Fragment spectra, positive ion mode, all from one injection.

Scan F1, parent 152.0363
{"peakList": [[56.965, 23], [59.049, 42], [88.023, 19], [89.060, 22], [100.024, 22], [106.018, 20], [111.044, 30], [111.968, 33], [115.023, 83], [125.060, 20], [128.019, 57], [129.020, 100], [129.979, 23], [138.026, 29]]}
Low-mass fragments fit 89.060 C4H9O2+, 59.049 C3H7O+. Commonly read as 89.060 (polyethylene glycol unit), though other structures fit. Eluted at 52 s.

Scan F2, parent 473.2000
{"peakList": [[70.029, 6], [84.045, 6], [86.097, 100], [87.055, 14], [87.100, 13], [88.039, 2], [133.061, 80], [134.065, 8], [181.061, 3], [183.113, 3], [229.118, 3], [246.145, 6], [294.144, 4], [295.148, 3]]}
Low-mass fragments fit 87.055 C3H7N2O+, 86.097 C5H12N+, 84.045 C4H6NO+, 70.029 C3H4NO+. Commonly read as 86.097 (leucine or isoleucine immonium), though other structures fit. Eluted at 52 s.

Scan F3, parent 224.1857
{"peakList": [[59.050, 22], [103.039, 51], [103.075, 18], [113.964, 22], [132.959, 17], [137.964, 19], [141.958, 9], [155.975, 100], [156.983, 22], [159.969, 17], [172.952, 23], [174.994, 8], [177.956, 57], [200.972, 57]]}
Ion formula probably C10H26NO4+. This scan alone may not settle the call. Much of the strong signal is not assigned to this ion. Eluted at 54 s.

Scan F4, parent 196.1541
{"peakList": [[59.050, 100, "C3H7O+ (C5H15NO3 lost)"], [70.065, 9], [89.060, 11, "C4H9O2+ (C4H13NO2 lost)"], [103.075, 49, "C5H11O2+ (C3H11NO2 lost)"], [113.964, 10], [131.974, 9], [136.047, 9], [149.962, 15], [151.086, 4], [154.942, 18], [172.953, 69], [172.978, 9], [179.130, 5], [190.964, 26]]}
[M+NH4]+ of C8H18O4; probably 2-(2-(2-ethoxyethoxy)ethoxy)ethanol, COCCOCCOCCOC or a near isomer. Class: Organooxygen compounds. Eluted at 54 s.
Possible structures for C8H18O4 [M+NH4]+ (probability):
  2-(2-(2-ethoxyethoxy)ethoxy)ethanol, COCCOCCOCCOC, p=0.49
  1-[2-(2-methoxyethoxy)ethoxy]propan-2-ol, COCCOCCOCC(C)O, p=0.04
  something else, p=0.47

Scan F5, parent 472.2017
{"peakList": [[70.029, 4, "C3H4NO+"], [84.045, 8, "C4H6NO+"], [86.097, 100, "C5H12N+"], [87.055, 15, "C3H7N2O+"], [87.100, 5], [133.061, 79, "C4H9N2O3+"], [181.061, 4], [183.113, 3], [226.082, 3], [229.119, 5, "C10H17N2O4+"], [246.145, 8, "C10H20N3O4+"], [294.144, 5, "C14H20N3O4+ (C5H10N2O5 lost)"], [311.170, 3], [391.162, 4, "C18H23N4O6+ (CH7NO3 lost)"]]}
Ion formula probably C19H30N5O9+. Eluted at 54 s.
Possible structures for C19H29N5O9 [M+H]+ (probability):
  CC(C)CC(NC(=O)C(CC(=O)O)NC(=O)C1CCC(=O)N1)C(=O)NC(CC(N)=O)C(=O)O (in silico), p=0.15
  something else, p=0.85

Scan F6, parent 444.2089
{"peakList": [[70.029, 2], [74.024, 4], [86.096, 100, "C5H12N+"], [87.055, 16, "C3H7N2O+"], [116.035, 2], [133.061, 86, "C4H9N2O3+"], [181.061, 3], [229.119, 5, "C10H17N2O4+"], [246.145, 9, "C10H20N3O4+ (C8H10N2O4 lost)"], [266.150, 4, "C13H20N3O3+ (C5H10N2O5 lost)"], [294.145, 2]]}
Ion C18H30N5O8+, likely [M+H]+ of C18H29N5O8; structure open. Eluted at 55 s.
Possible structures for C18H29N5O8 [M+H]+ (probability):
  CC(C)CC(NC(=O)C(CO)NC(=O)C1CCC(=O)N1)C(=O)NC(CC(N)=O)C(=O)O (in silico), p=0.16
  something else, p=0.84

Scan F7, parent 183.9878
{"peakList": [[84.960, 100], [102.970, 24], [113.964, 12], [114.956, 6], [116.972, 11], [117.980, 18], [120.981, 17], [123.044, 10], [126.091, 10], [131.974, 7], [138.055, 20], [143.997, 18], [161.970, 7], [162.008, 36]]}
Reads as inorganic or metal-containing ion. Eluted at 57 s.

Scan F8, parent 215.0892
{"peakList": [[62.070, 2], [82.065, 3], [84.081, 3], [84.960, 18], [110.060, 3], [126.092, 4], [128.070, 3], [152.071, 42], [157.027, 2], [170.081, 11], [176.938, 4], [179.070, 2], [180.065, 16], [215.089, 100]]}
Low-mass fragments fit 110.060 C6H8NO+, 84.081 C5H10N+, 82.065 C5H8N+. Eluted at 57 s.

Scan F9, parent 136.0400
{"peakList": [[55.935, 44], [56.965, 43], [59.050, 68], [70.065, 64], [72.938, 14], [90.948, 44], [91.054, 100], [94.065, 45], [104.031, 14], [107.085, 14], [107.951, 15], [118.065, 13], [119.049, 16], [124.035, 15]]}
Low-mass fragments fit 70.065 C4H8N+, 59.050 C3H7O+. Commonly read as 70.065 (proline immonium), though other structures fit. Eluted at 57 s.

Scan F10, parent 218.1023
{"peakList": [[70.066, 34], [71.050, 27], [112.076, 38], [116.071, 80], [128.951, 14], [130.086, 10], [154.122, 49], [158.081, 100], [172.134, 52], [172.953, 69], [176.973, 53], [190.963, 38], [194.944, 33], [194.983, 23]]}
Ion C9H16NO5+, likely [M+H]+ of C9H15NO5; structure open. Eluted at 58 s.

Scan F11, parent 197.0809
{"peakList": [[59.050, 100, "C3H7O+ (C7H6O3 lost)"], [72.081, 9], [84.960, 12], [97.028, 10, "C5H5O2+ (C5H8O2 lost)"], [103.075, 33], [125.023, 87, "C6H5O3+ (C4H8O lost)"], [126.956, 24], [144.966, 9], [151.087, 10], [167.118, 27], [174.986, 12], [179.070, 23, "C10H11O3+ (H2O lost)"], [179.118, 31], [197.081, 41, "C10H13O4+ precursor"]]}
Ion formula probably C10H13O4+. Eluted at 60 s.

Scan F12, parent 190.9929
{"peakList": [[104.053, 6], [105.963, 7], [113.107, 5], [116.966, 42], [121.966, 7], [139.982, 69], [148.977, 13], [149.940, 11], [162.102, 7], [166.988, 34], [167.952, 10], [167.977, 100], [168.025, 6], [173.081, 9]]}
Reads as inorganic or metal-containing ion. Eluted at 62 s.

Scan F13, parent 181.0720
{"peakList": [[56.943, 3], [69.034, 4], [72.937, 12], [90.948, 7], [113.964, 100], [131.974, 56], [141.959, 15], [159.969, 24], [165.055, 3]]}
Ion formula C7H9N4O2+; adduct and structure open. Much of the strong signal is not assigned to this ion. Eluted at 66 s.

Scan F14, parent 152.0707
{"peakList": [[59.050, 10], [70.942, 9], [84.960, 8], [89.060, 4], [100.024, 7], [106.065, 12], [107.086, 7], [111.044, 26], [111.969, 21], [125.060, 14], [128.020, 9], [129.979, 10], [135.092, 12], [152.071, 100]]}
Ion formula C8H10NO2+; adduct and structure open. Eluted at 68 s.

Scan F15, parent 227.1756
{"peakList": [[59.050, 5, "C3H7O+ (C9H16N2O lost)"], [83.086, 5, "C6H11+ (C6H12N2O2 lost)"], [89.060, 9], [100.112, 100, "C6H14N+ (C6H9NO2 lost)"], [103.075, 19, "C5H11O2+ (C7H12N2 lost)"], [125.071, 13, "C6H9N2O+ (C6H14O lost)"], [128.950, 4], [163.940, 16], [164.071, 11], [181.951, 15], [203.938, 4], [209.127, 15], [209.165, 24, "C12H21N2O+ (H2O lost)"], [227.175, 34, "C12H23N2O2+ precursor"]]}
Ion C12H23N2O2+, likely [M+H]+ of C12H22N2O2; structure open. Eluted at 70 s.
Possible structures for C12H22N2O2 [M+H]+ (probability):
  1,8-diazacyclotetradecane-2,7-dione, O=C1CCCCC(=O)NCCCCCCN1, p=0.39
  something else, p=0.61

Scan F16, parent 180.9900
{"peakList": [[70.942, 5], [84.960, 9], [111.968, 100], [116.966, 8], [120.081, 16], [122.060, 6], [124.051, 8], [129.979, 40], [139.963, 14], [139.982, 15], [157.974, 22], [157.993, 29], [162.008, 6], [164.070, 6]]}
Reads as inorganic or metal-containing ion. Eluted at 71 s.

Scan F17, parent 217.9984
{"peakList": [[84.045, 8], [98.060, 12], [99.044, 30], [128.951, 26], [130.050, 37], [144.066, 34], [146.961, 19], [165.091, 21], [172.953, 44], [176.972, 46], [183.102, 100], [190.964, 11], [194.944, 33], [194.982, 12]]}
Reads as inorganic or metal-containing ion. Eluted at 74 s.

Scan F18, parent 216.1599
{"peakList": [[83.050, 5, "C5H7O+ (C6H15NO2 lost)"], [95.086, 19, "C7H11+ (C4H11NO3 lost)"], [97.101, 8, "C7H13+ (C4H9NO3 lost)"], [140.107, 33, "C8H14NO+ (C3H8O2 lost)"], [157.026, 11], [158.117, 100, "C8H16NO2+ (C3H6O lost)"], [160.931, 5], [172.985, 5]]}
Tentatively CC(=O)CC(C)NCCCCCC(=O)O (C11H21NO3, [M+H]+). Eluted at 81 s.
Possible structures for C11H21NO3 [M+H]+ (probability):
  CC(=O)CC(C)NCCCCCC(=O)O, p=0.54
  something else, p=0.46

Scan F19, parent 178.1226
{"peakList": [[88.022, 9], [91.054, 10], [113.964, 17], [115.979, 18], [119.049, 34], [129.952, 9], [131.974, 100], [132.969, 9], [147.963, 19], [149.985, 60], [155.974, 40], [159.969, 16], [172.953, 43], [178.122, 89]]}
Ion formula C11H16NO+; adduct and structure open. Much of the strong signal is not assigned to this ion. Eluted at 84 s.

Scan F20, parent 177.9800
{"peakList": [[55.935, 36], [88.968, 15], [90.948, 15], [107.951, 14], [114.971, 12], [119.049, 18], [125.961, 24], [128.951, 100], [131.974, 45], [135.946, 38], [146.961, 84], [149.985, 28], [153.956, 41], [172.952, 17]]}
Reads as inorganic or metal-containing ion. Eluted at 86 s.

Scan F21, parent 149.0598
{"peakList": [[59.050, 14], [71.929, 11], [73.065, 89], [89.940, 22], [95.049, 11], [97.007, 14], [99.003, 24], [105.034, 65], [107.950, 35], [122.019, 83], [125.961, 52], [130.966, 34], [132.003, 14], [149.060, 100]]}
Ion formula probably C9H9O2+. Eluted at 89 s.

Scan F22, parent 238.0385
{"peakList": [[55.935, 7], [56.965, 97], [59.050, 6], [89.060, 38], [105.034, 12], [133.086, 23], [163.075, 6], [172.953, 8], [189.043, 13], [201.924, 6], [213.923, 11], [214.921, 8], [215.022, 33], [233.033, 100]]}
Low-mass fragments fit 89.060 C4H9O2+, 59.050 C3H7O+. Commonly read as 89.060 (polyethylene glycol unit), though other structures fit. Eluted at 91 s.

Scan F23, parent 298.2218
{"peakList": [[59.050, 8, "C3H7O+"], [87.044, 3], [89.060, 100, "C4H9O2+"], [103.076, 7, "C5H11O2+ (C8H21NO4 lost)"], [107.070, 3], [133.086, 39, "C6H13O3+ (C7H19NO3 lost)"], [147.102, 12, "C7H15O3+ (C6H17NO3 lost)"], [151.097, 13, "C6H15O4+ (C7H17NO2 lost)"], [177.112, 18], [195.123, 24, "C8H19O5+ (C5H13NO lost)"], [253.165, 66, "C11H25O6+ (C2H7N lost)"], [254.166, 3]]}
Ion formula probably C13H32NO6+. Eluted at 92 s.

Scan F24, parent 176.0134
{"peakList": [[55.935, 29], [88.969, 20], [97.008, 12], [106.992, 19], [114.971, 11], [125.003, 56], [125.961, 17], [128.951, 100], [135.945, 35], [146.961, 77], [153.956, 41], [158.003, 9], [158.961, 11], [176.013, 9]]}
Reads as inorganic or metal-containing ion. Eluted at 95 s.

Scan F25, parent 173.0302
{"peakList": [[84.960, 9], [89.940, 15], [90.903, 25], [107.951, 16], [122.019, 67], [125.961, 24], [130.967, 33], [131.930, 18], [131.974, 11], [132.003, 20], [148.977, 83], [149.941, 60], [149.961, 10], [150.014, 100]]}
Reads as inorganic or metal-containing ion. Eluted at 99 s.

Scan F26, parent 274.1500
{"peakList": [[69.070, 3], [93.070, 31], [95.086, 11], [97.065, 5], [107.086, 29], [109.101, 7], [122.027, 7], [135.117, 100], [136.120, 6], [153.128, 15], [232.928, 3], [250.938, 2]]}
Not annotated. Eluted at 101 s.

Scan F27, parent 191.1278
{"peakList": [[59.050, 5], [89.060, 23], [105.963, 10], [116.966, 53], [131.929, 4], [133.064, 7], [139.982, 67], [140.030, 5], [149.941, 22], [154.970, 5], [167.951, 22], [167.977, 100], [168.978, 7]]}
Ion formula probably C9H19O4+. This scan alone may not settle the call. Much of the strong signal is not assigned to this ion. Eluted at 102 s.

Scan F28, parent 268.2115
{"peakList": [[59.050, 66, "C3H7O+"], [86.902, 3], [87.044, 7, "C4H7O2+ (C8H23NO3 lost)"], [89.060, 88, "C4H9O2+ (C8H21NO3 lost)"], [103.039, 7, "C4H7O3+ (C8H23NO2 lost)"], [103.075, 50, "C5H11O2+ (C7H19NO3 lost)"], [107.070, 13, "C4H11O3+ (C8H19NO2 lost)"], [113.964, 5], [117.091, 4], [147.101, 33, "C7H15O3+ (C5H15NO2 lost)"], [161.118, 5], [165.112, 17, "C7H17O4+ (C5H13NO lost)"], [199.037, 3], [223.154, 100, "C10H23O5+ (C2H7N lost)"]]}
Ion formula probably C12H30NO5+. This spectrum alone may not be enough to confirm it. Eluted at 103 s.

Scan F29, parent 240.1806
{"peakList": [[59.050, 70, "C3H7O+ (C7H19NO4 lost)"], [79.079, 5], [89.060, 100, "C4H9O2+ (piece *COCCOC)"], [91.054, 6, "C7H7+ (C3H19NO5 lost)"], [103.076, 32, "C5H11O2+ (piece *CCOCCOC)"], [105.034, 14], [106.037, 8], [133.086, 8], [147.102, 9, "C7H15O3+ (piece *CCOCCOCCOC)"], [163.075, 24], [188.924, 8], [194.943, 6], [217.960, 11], [223.154, 26, "C10H23O5+ (NH3 lost)"]]}
Likely Tetraglyme, COCCOCCOCCOCCOC (C10H22O5, [M+NH4]+). Class: Organooxygen compounds. This scan alone may not settle the call. Eluted at 103 s.
Possible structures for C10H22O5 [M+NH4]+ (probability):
  Tetraglyme, COCCOCCOCCOCCOC, p=0.89
  something else, p=0.11

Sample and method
Species: Homo sapiens
Acquired on: Q Exactive
Preparation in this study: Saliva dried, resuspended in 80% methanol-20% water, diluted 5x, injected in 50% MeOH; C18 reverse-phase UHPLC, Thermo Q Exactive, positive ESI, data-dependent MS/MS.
This injection: time: 10:00 h; material: saliva; extract: 80% methanol
Study: SEED - Saliva Dataset
